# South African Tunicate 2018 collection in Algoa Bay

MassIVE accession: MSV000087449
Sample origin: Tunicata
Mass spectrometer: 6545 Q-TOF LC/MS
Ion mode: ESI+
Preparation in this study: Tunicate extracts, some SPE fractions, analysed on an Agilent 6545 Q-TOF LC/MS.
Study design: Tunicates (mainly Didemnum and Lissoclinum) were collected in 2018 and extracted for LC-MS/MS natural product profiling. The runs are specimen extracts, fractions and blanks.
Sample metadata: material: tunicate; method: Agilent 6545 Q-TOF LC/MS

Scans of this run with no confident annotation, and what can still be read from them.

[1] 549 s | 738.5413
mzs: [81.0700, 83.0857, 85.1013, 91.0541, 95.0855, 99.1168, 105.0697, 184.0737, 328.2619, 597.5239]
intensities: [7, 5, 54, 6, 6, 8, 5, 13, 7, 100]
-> Best ion formula, uncertain: C42H77NO7P+. Class: Glycerophospholipids. Estimated probability 0.83.
Peak assignments: 81.0700 C6H9+ | 83.0857 C6H11+ | 85.1013 C6H13+ | 91.0541 C7H7+ | 95.0855 C7H11+ | 99.1168 C7H15+ | 105.0697 C8H9+ | 184.0737 C5H15NO4P+ | 328.2619 C22H34NO+ | 597.5239 C40H69O3+

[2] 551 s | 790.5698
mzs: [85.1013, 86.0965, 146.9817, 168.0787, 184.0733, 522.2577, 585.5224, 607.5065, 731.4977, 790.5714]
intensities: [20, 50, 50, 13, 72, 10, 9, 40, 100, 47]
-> C44H82NNaO7P+; most likely C44H82NO7P as [M+Na]+. No structure assigned. Estimated probability 0.75.
Peak assignments: 85.1013 C6H13+ | 86.0965 C5H12N+ | 146.9817 C2H5NaO4P+ | 522.2577 C25H42NNaO7P+ | 731.4977 C41H73NaO7P+ (C3H9N lost) | 790.5714 precursor

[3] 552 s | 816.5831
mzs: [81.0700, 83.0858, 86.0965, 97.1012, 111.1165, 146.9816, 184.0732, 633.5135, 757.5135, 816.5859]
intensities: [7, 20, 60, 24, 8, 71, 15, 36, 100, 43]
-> Best ion formula, uncertain: C46H84NNaO7P+. Estimated probability 0.67.
Peak assignments: 81.0700 C6H9+ | 83.0858 C6H11+ | 86.0965 C5H12N+ | 97.1012 C7H13+ | 111.1165 C8H15+ | 146.9816 C2H5NaO4P+ | 757.5135 C43H75NaO7P+ (C3H9N lost) | 816.5859 precursor

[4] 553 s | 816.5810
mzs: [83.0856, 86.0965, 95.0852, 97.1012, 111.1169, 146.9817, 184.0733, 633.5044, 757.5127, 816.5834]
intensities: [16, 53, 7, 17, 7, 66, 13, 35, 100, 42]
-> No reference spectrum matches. Formula: undetermined. Low-mass fragments fit 111.1169 C8H15+, 97.1012 C7H13+, 95.0852 C7H11+, 86.0965 C5H12N+, 83.0856 C6H11+.

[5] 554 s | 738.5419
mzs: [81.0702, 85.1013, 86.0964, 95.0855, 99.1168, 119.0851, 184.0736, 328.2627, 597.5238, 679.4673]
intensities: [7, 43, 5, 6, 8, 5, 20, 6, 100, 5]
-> Best ion formula, uncertain: C42H77NO7P+. Estimated probability 0.83.
Peak assignments: 81.0702 C6H9+ | 85.1013 C6H13+ | 86.0964 C5H12N+ | 95.0855 C7H11+ | 99.1168 C7H15+ | 119.0851 C9H11+ | 184.0736 C5H15NO4P+ | 328.2627 C22H34NO+ | 597.5238 C40H69O3+ | 679.4673 C39H68O7P+ (C3H9N lost)

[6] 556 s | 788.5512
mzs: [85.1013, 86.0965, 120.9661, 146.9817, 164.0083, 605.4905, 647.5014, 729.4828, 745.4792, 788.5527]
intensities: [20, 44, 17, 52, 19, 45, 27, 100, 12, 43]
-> C44H80NNaO7P+; most likely C44H80NO7P as [M+Na]+. No structure assigned. A better scan would help confirm this. Estimated probability 0.79.
Peak assignments: 85.1013 C6H13+ | 86.0965 C5H12N+ | 146.9817 C2H5NaO4P+ | 164.0083 C2H8NNaO4P+ | 729.4828 C41H71NaO7P+ (C3H9N lost) | 788.5527 precursor

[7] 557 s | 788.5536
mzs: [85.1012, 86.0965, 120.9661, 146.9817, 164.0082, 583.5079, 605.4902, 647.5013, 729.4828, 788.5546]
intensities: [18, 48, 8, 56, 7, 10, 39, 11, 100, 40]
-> C44H80NNaO7P+; most likely C44H80NO7P as [M+Na]+. No structure assigned. Estimated probability 0.88.
Peak assignments: 85.1012 C6H13+ | 86.0965 C5H12N+ | 146.9817 C2H5NaO4P+ | 164.0082 C2H8NNaO4P+ | 729.4828 C41H71NaO7P+ (C3H9N lost) | 788.5546 precursor

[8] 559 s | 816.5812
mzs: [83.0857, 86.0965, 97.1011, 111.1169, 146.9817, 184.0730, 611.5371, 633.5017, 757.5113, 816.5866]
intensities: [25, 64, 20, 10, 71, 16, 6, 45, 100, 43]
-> Best ion formula, uncertain: C46H84NNaO7P+. Estimated probability 0.67.
Peak assignments: 83.0857 C6H11+ | 86.0965 C5H12N+ | 97.1011 C7H13+ | 111.1169 C8H15+ | 146.9817 C2H5NaO4P+ | 757.5113 C43H75NaO7P+ (C3H9N lost) | 816.5866 precursor

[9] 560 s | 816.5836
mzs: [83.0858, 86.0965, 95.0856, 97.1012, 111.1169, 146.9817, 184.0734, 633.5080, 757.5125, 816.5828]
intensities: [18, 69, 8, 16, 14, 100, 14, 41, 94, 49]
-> Best ion formula, uncertain: C46H84NNaO7P+. Estimated probability 0.67.
Peak assignments: 83.0858 C6H11+ | 86.0965 C5H12N+ | 95.0856 C7H11+ | 97.1012 C7H13+ | 111.1169 C8H15+ | 146.9817 C2H5NaO4P+ | 757.5125 C43H75NaO7P+ (C3H9N lost) | 816.5828 precursor

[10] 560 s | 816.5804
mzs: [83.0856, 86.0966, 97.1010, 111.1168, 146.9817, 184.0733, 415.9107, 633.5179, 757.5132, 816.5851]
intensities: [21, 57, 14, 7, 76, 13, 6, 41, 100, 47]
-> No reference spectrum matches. Formula: undetermined. Low-mass fragments fit 111.1168 C8H15+, 97.1010 C7H13+, 86.0966 C5H12N+, 83.0856 C6H11+.

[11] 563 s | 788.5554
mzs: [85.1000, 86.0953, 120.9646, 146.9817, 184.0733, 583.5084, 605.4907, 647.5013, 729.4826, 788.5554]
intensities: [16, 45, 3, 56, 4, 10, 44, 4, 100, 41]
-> C44H80NNaO7P+; most likely C44H80NO7P as [M+Na]+. No structure assigned. Estimated probability 0.88.
Peak assignments: 146.9817 C2H5NaO4P+ | 729.4826 C41H71NaO7P+ (C3H9N lost) | 788.5554 precursor

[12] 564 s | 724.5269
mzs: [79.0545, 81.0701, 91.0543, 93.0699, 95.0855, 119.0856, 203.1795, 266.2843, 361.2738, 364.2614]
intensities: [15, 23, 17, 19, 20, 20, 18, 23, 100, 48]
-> A weak lead: PE O-36:5, C41H74NO7P, [M+H]+. Estimated probability 0.55.
Peak assignments: 79.0545 C6H7+ | 81.0701 C6H9+ | 91.0543 C7H7+ | 93.0699 C7H9+ | 95.0855 C7H11+ | 119.0856 C9H11+ | 203.1795 C15H23+ | 266.2843 C18H36N+ | 361.2738 C23H37O3+

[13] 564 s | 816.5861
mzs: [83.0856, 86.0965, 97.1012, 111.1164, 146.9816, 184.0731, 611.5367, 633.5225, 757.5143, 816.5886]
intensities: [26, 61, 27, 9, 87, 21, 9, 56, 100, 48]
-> Best ion formula, uncertain: C46H84NNaO7P+. Estimated probability 0.67.
Peak assignments: 83.0856 C6H11+ | 86.0965 C5H12N+ | 97.1012 C7H13+ | 111.1164 C8H15+ | 146.9816 C2H5NaO4P+ | 757.5143 C43H75NaO7P+ (C3H9N lost) | 816.5886 precursor

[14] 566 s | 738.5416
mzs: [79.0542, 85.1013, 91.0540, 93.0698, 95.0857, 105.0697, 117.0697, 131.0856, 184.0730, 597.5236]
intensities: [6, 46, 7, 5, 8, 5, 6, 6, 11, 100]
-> Best ion formula, uncertain: C42H77NO7P+. Class: Glycerophospholipids. Estimated probability 0.83.
Peak assignments: 79.0542 C6H7+ | 85.1013 C6H13+ | 91.0540 C7H7+ | 93.0698 C7H9+ | 95.0857 C7H11+ | 105.0697 C8H9+ | 117.0697 C9H9+ | 131.0856 C10H11+ | 184.0730 C5H15NO4P+ | 597.5236 C40H69O3+

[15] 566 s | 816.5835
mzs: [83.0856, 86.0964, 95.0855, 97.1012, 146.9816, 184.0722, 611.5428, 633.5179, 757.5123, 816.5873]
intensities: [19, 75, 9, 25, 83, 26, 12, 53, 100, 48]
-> Best ion formula, uncertain: C46H84NNaO7P+. Estimated probability 0.67.
Peak assignments: 83.0856 C6H11+ | 86.0964 C5H12N+ | 95.0855 C7H11+ | 97.1012 C7H13+ | 146.9816 C2H5NaO4P+ | 757.5123 C43H75NaO7P+ (C3H9N lost) | 816.5873 precursor

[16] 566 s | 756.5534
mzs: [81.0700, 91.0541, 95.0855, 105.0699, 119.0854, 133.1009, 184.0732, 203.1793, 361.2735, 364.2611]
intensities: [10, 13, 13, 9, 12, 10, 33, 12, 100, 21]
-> Best ion formula, uncertain: C42H79NO8P+. Estimated probability 0.83.
Peak assignments: 81.0700 C6H9+ | 91.0541 C7H7+ | 95.0855 C7H11+ | 105.0699 C8H9+ | 119.0854 C9H11+ | 133.1009 C10H13+ | 184.0732 C5H15NO4P+ | 203.1793 C15H23+ | 361.2735 C23H37O3+

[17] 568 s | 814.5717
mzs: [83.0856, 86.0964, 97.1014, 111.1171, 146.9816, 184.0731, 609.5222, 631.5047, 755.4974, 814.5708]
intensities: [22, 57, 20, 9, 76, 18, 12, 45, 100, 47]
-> Probably PC O-38:6, C46H82NO7P, as [M+Na]+. Estimated probability 0.88.
Peak assignments: 83.0856 C6H11+ | 86.0964 C5H12N+ | 97.1014 C7H13+ | 111.1171 C8H15+ | 146.9816 C2H5NaO4P+ | 755.4974 C43H73NaO7P+ (C3H9N lost) | 814.5708 precursor

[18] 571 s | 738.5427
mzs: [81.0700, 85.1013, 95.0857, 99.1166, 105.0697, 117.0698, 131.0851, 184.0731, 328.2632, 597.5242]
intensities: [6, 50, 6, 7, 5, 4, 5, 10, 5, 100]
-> Best ion formula, uncertain: C42H77NO7P+. Class: Glycerophospholipids. Estimated probability 0.83.
Peak assignments: 81.0700 C6H9+ | 85.1013 C6H13+ | 95.0857 C7H11+ | 99.1166 C7H15+ | 105.0697 C8H9+ | 131.0851 C10H11+ | 184.0731 C5H15NO4P+ | 328.2632 C22H34NO+ | 597.5242 C40H69O3+

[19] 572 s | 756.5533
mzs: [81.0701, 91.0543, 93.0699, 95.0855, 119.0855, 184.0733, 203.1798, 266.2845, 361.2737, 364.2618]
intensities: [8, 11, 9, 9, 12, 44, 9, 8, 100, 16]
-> Best ion formula, uncertain: C42H79NO8P+. Estimated probability 0.83.
Peak assignments: 81.0701 C6H9+ | 91.0543 C7H7+ | 93.0699 C7H9+ | 95.0855 C7H11+ | 119.0855 C9H11+ | 184.0733 C5H15NO4P+ | 203.1798 C15H23+ | 266.2845 C18H36N+ | 361.2737 C23H37O3+

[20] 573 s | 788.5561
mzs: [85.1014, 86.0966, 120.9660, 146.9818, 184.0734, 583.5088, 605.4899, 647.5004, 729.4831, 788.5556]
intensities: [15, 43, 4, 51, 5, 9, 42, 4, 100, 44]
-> C44H80NNaO7P+; most likely C44H80NO7P as [M+Na]+. No structure assigned. Estimated probability 0.88.
Peak assignments: 85.1014 C6H13+ | 86.0966 C5H12N+ | 146.9818 C2H5NaO4P+ | 729.4831 C41H71NaO7P+ (C3H9N lost) | 788.5556 precursor

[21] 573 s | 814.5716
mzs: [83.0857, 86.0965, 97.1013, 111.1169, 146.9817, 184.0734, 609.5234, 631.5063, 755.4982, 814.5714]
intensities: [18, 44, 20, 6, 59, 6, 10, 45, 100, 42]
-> Probably PC O-38:6, C46H82NO7P, as [M+Na]+. Estimated probability 0.88.
Peak assignments: 83.0857 C6H11+ | 86.0965 C5H12N+ | 97.1013 C7H13+ | 111.1169 C8H15+ | 146.9817 C2H5NaO4P+ | 755.4982 C43H73NaO7P+ (C3H9N lost) | 814.5714 precursor

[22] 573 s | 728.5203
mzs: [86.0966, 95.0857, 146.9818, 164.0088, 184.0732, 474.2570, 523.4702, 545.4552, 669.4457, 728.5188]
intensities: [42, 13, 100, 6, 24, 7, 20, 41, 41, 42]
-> C38H76NNaO8P+; most likely C38H76NO8P as [M+Na]+. No structure assigned. Estimated probability 0.73.
Peak assignments: 86.0966 C5H12N+ | 95.0857 C7H11+ | 146.9818 C2H5NaO4P+ | 164.0088 C2H8NNaO4P+ | 474.2570 C21H42NNaO7P+ | 669.4457 C35H67NaO8P+ (C3H9N lost) | 728.5188 precursor

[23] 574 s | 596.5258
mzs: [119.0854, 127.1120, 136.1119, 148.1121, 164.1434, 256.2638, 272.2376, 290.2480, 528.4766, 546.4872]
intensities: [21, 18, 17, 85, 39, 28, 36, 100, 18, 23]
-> C36H70NO5+; most likely C36H69NO5 as [M+H]+. No structure assigned. Estimated probability 0.78.
Peak assignments: 119.0854 C9H11+ | 127.1120 C8H15O+ | 136.1119 C9H14N+ | 148.1121 C10H14N+ | 164.1434 C11H18N+ | 256.2638 C16H34NO+ | 272.2376 C19H30N+ | 290.2480 C19H32NO+ | 528.4766 C35H62NO2+ (CH8O3 lost) | 546.4872 C35H64NO3+ (CH6O2 lost)

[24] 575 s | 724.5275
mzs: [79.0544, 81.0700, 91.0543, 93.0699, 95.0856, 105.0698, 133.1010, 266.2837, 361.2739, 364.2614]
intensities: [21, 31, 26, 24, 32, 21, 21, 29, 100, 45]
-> A weak lead: PE O-36:5, C41H74NO7P, [M+H]+. Estimated probability 0.54.
Peak assignments: 79.0544 C6H7+ | 81.0700 C6H9+ | 91.0543 C7H7+ | 93.0699 C7H9+ | 95.0856 C7H11+ | 105.0698 C8H9+ | 133.1010 C10H13+ | 266.2837 C18H36N+ | 361.2739 C23H37O3+

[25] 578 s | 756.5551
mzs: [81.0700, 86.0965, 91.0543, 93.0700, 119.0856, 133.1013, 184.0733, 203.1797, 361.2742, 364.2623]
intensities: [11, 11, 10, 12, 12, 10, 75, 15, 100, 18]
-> C42H79NO8P+; most likely C42H78NO8P as [M+H]+. No structure assigned. Estimated probability 0.83.
Peak assignments: 81.0700 C6H9+ | 86.0965 C5H12N+ | 91.0543 C7H7+ | 93.0700 C7H9+ | 119.0856 C9H11+ | 133.1013 C10H13+ | 184.0733 C5H15NO4P+ | 203.1797 C15H23+ | 361.2742 C23H37O3+

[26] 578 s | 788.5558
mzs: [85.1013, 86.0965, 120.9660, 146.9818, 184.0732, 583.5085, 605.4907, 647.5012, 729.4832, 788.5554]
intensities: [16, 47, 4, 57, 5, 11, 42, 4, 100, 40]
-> C44H80NNaO7P+; most likely C44H80NO7P as [M+Na]+. No structure assigned. Estimated probability 0.88.
Peak assignments: 85.1013 C6H13+ | 86.0965 C5H12N+ | 146.9818 C2H5NaO4P+ | 729.4832 C41H71NaO7P+ (C3H9N lost) | 788.5554 precursor

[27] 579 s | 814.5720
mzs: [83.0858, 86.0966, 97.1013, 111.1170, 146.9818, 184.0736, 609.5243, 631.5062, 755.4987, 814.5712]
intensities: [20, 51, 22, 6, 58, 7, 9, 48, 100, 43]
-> Probably PC O-38:6, C46H82NO7P, as [M+Na]+. Estimated probability 0.89.
Peak assignments: 83.0858 C6H11+ | 86.0966 C5H12N+ | 97.1013 C7H13+ | 111.1170 C8H15+ | 146.9818 C2H5NaO4P+ | 755.4987 C43H73NaO7P+ (C3H9N lost) | 814.5712 precursor

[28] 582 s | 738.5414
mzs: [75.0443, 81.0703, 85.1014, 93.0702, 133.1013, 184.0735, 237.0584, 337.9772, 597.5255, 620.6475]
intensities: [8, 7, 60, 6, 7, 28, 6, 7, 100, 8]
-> Best ion formula, uncertain: C42H77NO7P+. Estimated probability 0.83.
Peak assignments: 75.0443 C3H7O2+ | 81.0703 C6H9+ | 85.1014 C6H13+ | 93.0702 C7H9+ | 133.1013 C10H13+ | 184.0735 C5H15NO4P+ | 597.5255 C40H69O3+

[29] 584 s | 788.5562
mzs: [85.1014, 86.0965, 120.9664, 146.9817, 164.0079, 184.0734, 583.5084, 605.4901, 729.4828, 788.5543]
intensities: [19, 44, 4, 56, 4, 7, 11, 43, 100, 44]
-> C44H80NNaO7P+; most likely C44H80NO7P as [M+Na]+. No structure assigned. Estimated probability 0.89.
Peak assignments: 85.1014 C6H13+ | 86.0965 C5H12N+ | 146.9817 C2H5NaO4P+ | 164.0079 C2H8NNaO4P+ | 729.4828 C41H71NaO7P+ (C3H9N lost) | 788.5543 precursor

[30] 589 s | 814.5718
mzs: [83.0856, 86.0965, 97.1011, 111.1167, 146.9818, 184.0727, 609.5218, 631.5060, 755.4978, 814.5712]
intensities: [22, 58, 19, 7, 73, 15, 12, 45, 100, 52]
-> Probably PC O-38:6, C46H82NO7P, as [M+Na]+. Estimated probability 0.89.
Peak assignments: 83.0856 C6H11+ | 86.0965 C5H12N+ | 97.1011 C7H13+ | 111.1167 C8H15+ | 146.9818 C2H5NaO4P+ | 755.4978 C43H73NaO7P+ (C3H9N lost) | 814.5712 precursor

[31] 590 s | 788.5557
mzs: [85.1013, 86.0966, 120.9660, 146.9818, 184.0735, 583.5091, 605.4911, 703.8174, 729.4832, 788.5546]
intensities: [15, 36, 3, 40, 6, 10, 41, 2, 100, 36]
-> C44H80NNaO7P+; most likely C44H80NO7P as [M+Na]+. No structure assigned. Estimated probability 0.89.
Peak assignments: 85.1013 C6H13+ | 86.0966 C5H12N+ | 146.9818 C2H5NaO4P+ | 729.4832 C41H71NaO7P+ (C3H9N lost) | 788.5546 precursor

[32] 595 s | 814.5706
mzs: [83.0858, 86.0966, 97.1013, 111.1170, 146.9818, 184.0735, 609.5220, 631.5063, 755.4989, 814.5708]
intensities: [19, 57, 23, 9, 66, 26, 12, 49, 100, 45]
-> Probably PC O-38:6, C46H82NO7P, as [M+Na]+. Estimated probability 0.88.
Peak assignments: 83.0858 C6H11+ | 86.0966 C5H12N+ | 97.1013 C7H13+ | 111.1170 C8H15+ | 146.9818 C2H5NaO4P+ | 755.4989 C43H73NaO7P+ (C3H9N lost) | 814.5708 precursor

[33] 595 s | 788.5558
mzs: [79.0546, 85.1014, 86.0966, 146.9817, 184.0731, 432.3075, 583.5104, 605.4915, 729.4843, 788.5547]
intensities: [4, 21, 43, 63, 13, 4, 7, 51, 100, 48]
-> C44H80NNaO7P+; most likely C44H80NO7P as [M+Na]+. No structure assigned. Estimated probability 0.88.
Peak assignments: 79.0546 C6H7+ | 85.1014 C6H13+ | 86.0966 C5H12N+ | 146.9817 C2H5NaO4P+ | 432.3075 C24H43NNaO4+ | 583.5104 C39H67O3+ | 729.4843 C41H71NaO7P+ (C3H9N lost) | 788.5547 precursor

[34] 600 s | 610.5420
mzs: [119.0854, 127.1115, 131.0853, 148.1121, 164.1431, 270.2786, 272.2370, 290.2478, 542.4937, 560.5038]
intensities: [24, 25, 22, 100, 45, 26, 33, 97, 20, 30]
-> Best ion formula, uncertain: C37H72NO5+. Estimated probability 0.69.
Peak assignments: 119.0854 C9H11+ | 127.1115 C8H15O+ | 131.0853 C10H11+ | 148.1121 C10H14N+ | 164.1431 C11H18N+ | 270.2786 C17H36NO+ | 272.2370 C19H30N+ | 290.2478 C19H32NO+ | 542.4937 C36H64NO2+ (CH8O3 lost) | 560.5038 C36H66NO3+ (CH6O2 lost)
